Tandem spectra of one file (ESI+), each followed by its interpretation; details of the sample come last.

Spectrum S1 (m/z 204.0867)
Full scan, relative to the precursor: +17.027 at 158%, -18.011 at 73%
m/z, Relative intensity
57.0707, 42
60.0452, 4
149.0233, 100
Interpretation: Best ion formula, uncertain: C8H14NO5+. Another ion of the same compound would help confirm this. Some main peaks are unassigned, so the spectrum may be mixed. It comes off at 188 s. CE 30.

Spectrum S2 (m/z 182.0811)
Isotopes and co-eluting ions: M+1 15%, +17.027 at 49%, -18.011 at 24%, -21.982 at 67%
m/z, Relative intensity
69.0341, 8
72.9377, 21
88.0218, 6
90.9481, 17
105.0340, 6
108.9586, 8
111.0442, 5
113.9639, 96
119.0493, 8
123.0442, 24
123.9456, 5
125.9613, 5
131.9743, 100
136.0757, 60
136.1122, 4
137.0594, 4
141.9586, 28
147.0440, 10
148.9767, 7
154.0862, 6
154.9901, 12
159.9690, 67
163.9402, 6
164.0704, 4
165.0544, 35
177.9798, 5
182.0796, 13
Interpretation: Composition C9H12NO3+; not identified further. Some main peaks are unassigned, so the spectrum may be mixed. It comes off at 190 s. CE 30.

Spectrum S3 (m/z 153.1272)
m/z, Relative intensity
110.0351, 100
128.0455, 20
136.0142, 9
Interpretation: Composition C10H17O+; not identified further. This scan alone may not settle the call. The spectrum may be mixed. It comes off at 193 s. CE 30.

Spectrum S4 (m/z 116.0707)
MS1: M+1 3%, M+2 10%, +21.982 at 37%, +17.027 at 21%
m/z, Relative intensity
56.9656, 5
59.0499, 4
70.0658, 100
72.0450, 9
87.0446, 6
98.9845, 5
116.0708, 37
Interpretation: [M+H]+ of C5H9NO2, probably Proline, O=C(O)C1CCCN1. Likely class: Carboxylic acids and derivatives. It comes off at 193 s. CE 30.
Peak assignments: m/z 59.0499 C3H7O+ loss of C2H3NO; m/z 70.0658 C4H8N+ pyrrolinium (proline/pyrrolidine immonium); m/z 72.0450 C3H6NO+ loss of C2H4O; m/z 87.0446 C4H7O2+ loss of CH3N; m/z 116.0708 C5H10NO2+ precursor
Structure candidates for C5H9NO2 [M+H]+, most likely first: 0.81 Proline, O=C(O)C1CCCN1; 0.19 something else

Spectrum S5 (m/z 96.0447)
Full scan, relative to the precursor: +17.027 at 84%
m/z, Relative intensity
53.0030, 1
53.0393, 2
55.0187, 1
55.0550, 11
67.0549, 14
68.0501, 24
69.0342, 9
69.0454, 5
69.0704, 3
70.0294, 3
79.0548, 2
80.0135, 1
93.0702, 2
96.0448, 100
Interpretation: Best ion formula, uncertain: C5H6NO+. It comes off at 193 s. CE 30.
Peak assignments: m/z 53.0030 C3HO+ loss of C2H5N; m/z 53.0393 C4H5+ loss of HNCO; m/z 55.0187 C3H3O+ loss of C2H3N; m/z 68.0501 C4H6N+ loss of CO; m/z 69.0342 C4H5O+ loss of HCN; m/z 70.0294 C3H4NO+ loss of C2H2; m/z 80.0135 C4H2NO+ loss of CH4; m/z 96.0448 C5H6NO+ precursor

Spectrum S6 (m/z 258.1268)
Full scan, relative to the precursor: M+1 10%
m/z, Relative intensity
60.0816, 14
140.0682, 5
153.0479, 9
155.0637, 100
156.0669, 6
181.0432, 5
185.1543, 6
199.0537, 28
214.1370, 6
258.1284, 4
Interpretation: Best ion formula, uncertain: C11H20N3O2S+. It comes off at 195 s. CE 30.
Peak assignments: m/z 60.0816 C3H10N+; m/z 153.0479 C7H9N2S+; m/z 155.0637 C7H11N2S+; m/z 181.0432 C8H9N2OS+ loss of C3H11NO; m/z 199.0537 C8H11N2O2S+ loss of C3H9N; m/z 214.1370 C10H20N3S+ loss of CO2; m/z 258.1284 C11H20N3O2S+ precursor

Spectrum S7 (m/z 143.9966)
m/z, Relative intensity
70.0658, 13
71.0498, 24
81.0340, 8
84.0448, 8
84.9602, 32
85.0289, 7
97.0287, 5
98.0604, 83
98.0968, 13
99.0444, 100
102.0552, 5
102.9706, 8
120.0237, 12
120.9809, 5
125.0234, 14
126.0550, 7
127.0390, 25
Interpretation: Fragments with one fitting formula: 81.0340 C5H5O+. Formula: undetermined. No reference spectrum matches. The spectrum may be mixed. It comes off at 197 s. CE 30.

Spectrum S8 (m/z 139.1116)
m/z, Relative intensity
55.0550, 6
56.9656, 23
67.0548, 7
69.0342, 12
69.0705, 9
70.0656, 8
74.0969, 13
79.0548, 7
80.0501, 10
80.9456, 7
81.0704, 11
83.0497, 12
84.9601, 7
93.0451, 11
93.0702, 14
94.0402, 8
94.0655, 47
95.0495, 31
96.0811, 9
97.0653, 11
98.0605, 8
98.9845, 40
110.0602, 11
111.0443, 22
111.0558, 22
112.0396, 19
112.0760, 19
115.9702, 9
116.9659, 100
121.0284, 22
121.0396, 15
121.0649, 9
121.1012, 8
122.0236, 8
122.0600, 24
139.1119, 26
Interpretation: Best ion formula, uncertain: C9H15O+. Some main peaks are unassigned, so the spectrum may be mixed. The spectrum may be mixed. It comes off at 197 s. CE 30.

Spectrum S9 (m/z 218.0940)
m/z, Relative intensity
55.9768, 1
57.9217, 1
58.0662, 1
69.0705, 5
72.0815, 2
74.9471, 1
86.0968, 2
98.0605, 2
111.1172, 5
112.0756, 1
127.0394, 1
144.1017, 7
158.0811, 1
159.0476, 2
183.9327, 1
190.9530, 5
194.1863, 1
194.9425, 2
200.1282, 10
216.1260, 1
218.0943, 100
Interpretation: Fragments with one fitting formula: 112.0756 C6H10NO+, 111.1172 C8H15+, 98.0605 C5H8NO+, 86.0968 C5H12N+, 72.0815 C4H10N+, 69.0705 C5H9+. Often a marker: 86.0968 (leucine or isoleucine immonium); isomers are possible. Formula: undetermined. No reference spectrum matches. It comes off at 197 s. CE 30.

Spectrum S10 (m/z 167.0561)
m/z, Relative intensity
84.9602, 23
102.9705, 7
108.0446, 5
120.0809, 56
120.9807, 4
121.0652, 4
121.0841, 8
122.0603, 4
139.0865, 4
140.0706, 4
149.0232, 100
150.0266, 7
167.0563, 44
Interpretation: Likely formula C6H6N4O2 ([M+H]+, ion C6H7N4O2+). The spectrum may be mixed. It comes off at 198 s. CE 30.
Structure candidates for C6H6N4O2 [M+H]+, most likely first: 0.05 9-Methylxanthine, Cn1cnc2c(=O)[nH]c(=O)[nH]c21; 0.05 3-Methylxanthine, Cn1c(=O)[nH]c(=O)c2[nH]cnc21; 0.04 7-methylxanthine, Cn1cnc2nc(O)nc(O)c21; 0.86 something else

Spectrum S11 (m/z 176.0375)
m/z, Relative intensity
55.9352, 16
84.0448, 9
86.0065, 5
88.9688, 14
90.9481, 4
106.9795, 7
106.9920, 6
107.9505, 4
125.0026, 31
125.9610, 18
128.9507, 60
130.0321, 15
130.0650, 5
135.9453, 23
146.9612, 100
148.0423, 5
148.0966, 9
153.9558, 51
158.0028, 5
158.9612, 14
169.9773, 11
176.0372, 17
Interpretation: Best ion formula, uncertain: C6H10NO3S+. The call may need more than this one scan. Some main peaks are unassigned, so the spectrum may be mixed. The spectrum may be mixed. It comes off at 198 s. CE 30.

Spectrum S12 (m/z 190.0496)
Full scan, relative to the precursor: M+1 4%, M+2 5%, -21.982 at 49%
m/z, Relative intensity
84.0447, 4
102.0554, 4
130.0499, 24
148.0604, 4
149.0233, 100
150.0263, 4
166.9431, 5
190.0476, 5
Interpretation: Best ion formula, uncertain: C10H8NO3+. It comes off at 199 s. CE 30.
Peak assignments: m/z 149.0233 C8H5O3+ loss of C2H3N

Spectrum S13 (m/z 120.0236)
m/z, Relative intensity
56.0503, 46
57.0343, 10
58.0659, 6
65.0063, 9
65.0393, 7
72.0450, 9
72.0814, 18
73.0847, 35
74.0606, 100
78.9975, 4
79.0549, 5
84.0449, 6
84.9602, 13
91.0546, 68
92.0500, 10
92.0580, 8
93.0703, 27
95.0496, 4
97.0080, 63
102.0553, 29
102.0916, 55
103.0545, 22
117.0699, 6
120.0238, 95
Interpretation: Formula: undetermined. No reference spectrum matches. The spectrum may be mixed. It comes off at 200 s. CE 30.

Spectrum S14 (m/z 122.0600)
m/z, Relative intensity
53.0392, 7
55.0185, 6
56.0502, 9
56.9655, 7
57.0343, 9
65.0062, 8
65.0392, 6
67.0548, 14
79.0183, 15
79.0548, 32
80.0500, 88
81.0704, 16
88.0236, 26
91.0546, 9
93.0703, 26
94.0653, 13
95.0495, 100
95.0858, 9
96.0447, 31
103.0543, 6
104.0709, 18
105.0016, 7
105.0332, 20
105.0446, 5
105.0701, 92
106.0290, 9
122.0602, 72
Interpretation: Best ion formula, uncertain: C7H8NO+. The spectrum may be mixed. It comes off at 200 s. CE 30.
Peak assignments: m/z 53.0392 C4H5+ loss of C3H3NO; m/z 55.0185 C3H3O+ loss of C4H5N; m/z 56.0502 C3H6N+ loss of C4H2O; m/z 57.0343 C3H5O+ loss of C4H3N; m/z 65.0392 C5H5+ loss of C2H3NO; m/z 67.0548 C5H7+ loss of C2HNO; m/z 79.0183 C5H3O+ loss of C2H5N; m/z 79.0548 C6H7+ loss of HNCO; m/z 80.0500 C5H6N+ loss of C2H2O; m/z 94.0653 C6H8N+ loss of CO; m/z 95.0495 C6H7O+ loss of HCN; m/z 96.0447 C5H6NO+ loss of C2H2; m/z 105.0332 C7H5O+ loss of NH3; m/z 106.0290 C6H4NO+ loss of CH4; m/z 122.0602 C7H8NO+ precursor

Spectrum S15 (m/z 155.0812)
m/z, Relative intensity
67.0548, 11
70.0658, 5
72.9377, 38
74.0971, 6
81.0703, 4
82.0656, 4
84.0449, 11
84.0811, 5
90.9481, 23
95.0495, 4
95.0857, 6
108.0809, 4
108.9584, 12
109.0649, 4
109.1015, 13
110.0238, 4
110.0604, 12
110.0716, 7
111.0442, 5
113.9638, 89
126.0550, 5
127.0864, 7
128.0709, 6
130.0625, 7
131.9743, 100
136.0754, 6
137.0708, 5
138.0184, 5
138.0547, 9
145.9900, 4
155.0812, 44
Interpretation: Best ion formula, uncertain: C7H11N2O2+. Another ion of the same compound would help confirm this. Some main peaks are unassigned, so the spectrum may be mixed. The spectrum may be mixed. It comes off at 200 s. CE 30.

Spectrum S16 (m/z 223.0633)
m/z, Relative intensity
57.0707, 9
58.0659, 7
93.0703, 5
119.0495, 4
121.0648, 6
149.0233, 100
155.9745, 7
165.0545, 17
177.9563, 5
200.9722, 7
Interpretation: Fragments with one fitting formula: 121.0648 C8H9O+. Formula: undetermined. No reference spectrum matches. The spectrum may be mixed. It comes off at 201 s. CE 30.

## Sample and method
Source: Mus musculus
Acquired on: Thermo Q Exactive Orbitrap
This injection: time: day 21 after surgery; treatment: unilateral ischemia-reperfusion (UIR); strain: C57BL/6; material: kidney; method: positive mode
Dataset: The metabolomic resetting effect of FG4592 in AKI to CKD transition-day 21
